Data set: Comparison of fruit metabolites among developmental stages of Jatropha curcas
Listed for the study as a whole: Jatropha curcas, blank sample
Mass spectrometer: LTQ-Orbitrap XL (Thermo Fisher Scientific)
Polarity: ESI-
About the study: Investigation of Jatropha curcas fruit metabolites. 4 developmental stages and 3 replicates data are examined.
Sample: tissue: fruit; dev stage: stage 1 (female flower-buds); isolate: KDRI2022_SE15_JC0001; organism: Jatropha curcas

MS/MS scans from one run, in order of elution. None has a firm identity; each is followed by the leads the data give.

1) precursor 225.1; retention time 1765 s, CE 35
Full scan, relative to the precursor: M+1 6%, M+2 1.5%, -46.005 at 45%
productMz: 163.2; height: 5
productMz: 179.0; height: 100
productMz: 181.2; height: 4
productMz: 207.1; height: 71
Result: Tentative composition C7H13O8-. A better scan would help confirm this.

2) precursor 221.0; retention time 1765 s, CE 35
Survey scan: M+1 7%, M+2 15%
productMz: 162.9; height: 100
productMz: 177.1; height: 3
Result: The ion is C8H5Cl2O3-. What was isolated is the M+2 isotope of that ion.

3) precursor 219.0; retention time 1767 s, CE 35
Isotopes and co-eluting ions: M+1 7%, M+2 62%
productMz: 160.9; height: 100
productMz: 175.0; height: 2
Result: The ion is C8H5Cl2O3-. A better scan would help confirm this.

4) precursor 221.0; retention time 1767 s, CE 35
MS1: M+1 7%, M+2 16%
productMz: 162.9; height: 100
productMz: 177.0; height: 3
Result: [M-H]- of C8H6Cl2O3; best candidate, uncertain: 2,4-Dichlorophenoxyacetic acid, O=C(O)COc1ccc(Cl)cc1Cl. Class: Benzene and substituted derivatives. What was isolated is the M+2 isotope of that ion. Estimated probability 0.61.

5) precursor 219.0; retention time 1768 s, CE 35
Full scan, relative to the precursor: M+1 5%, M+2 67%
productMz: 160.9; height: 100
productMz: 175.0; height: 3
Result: The ion is C8H5Cl2O3-. A better scan would help confirm this.

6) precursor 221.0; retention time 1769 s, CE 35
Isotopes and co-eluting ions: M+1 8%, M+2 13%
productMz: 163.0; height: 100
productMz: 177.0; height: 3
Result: [M-H]- of C8H6Cl2O3; best candidate, uncertain: 2,4-Dichlorophenoxyacetic acid, O=C(O)COc1ccc(Cl)cc1Cl. What was isolated is the M+2 isotope of that ion. Estimated probability 0.67.

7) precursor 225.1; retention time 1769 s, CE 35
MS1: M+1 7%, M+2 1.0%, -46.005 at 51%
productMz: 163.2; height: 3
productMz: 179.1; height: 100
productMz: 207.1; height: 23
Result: Tentative composition C7H13O8-. A better scan would help confirm this.

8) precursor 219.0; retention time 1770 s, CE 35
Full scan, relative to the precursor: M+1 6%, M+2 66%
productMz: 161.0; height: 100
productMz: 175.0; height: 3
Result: Likely formula C8H6Cl2O3 ([M-H]-, ion C8H5Cl2O3-). Estimated probability 0.89.
Chance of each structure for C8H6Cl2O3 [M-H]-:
  2,4-Dichlorophenoxyacetic acid, O=C(O)COc1ccc(Cl)cc1Cl: 0.32
  3,4-dichlorophenoxyacetic acid, O=C(O)COc1ccc(Cl)c(Cl)c1: 0.13
  not listed: 0.55
